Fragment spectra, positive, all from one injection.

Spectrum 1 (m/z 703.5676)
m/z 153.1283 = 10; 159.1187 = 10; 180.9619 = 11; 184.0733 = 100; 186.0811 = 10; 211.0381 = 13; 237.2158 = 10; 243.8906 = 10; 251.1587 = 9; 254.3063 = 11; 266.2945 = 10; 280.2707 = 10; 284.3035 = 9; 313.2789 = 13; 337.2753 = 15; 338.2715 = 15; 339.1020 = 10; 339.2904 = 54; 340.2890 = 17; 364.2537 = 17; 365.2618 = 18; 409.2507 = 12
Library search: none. No confident formula. Fragments with one fitting formula: 153.1283 C10H17O+. Retention 88 s.

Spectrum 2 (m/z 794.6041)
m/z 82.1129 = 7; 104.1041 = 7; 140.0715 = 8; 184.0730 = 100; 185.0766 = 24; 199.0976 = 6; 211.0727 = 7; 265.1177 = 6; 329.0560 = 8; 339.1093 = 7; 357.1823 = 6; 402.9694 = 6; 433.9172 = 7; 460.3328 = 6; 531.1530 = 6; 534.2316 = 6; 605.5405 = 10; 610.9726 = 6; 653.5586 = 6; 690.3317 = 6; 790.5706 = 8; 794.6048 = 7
Probably PC O-38:5, C46H84NO7P, as [M+H]+. Estimated probability 0.81. Retention 85 s.
Fragment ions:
- 794.6048 C46H85NO7P+ precursor
- 211.0727 C7H16O5P+
- 199.0976 C10H15O4+
- 140.0715 C7H10NO2+

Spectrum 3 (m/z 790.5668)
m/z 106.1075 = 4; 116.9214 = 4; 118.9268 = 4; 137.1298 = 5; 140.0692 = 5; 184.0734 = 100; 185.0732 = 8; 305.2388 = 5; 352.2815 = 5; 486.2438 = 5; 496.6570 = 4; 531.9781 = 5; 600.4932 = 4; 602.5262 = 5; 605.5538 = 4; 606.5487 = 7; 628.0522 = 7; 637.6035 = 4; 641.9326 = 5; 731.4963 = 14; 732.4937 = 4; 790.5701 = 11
Ion formula probably C44H82NNaO7P+. Another ion of the same compound would help confirm this. Estimated probability 0.70. Retention 89 s.
Fragment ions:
- 790.5701 C44H82NNaO7P+ precursor
- 732.4937 C40H72NNaO7P+ (loss of C4H10)
- 731.4963 C41H73NaO7P+ (loss of C3H9N)
- 352.2815 C19H39NNaO3+
- 140.0692 C5H11NNaO2+

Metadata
Acquired on: maXis
Run type: blank
Method: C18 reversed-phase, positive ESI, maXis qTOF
Project: Cross Sectional CF Sputum Samples
Keywords: cystic fibrosis, sputum
